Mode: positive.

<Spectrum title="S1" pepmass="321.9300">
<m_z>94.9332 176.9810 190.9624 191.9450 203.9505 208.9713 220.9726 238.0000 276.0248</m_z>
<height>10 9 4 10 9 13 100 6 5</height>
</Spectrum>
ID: Likely inorganic or metal-containing ion. Confidence 0.65. Retention time: 0.4 min.

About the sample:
Source given for the study: cover crops
Preparation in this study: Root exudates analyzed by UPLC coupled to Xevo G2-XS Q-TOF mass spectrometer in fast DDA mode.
Run details: material: root exudate
Dataset: CoverCrop RootExudates LCMS/MS DDA
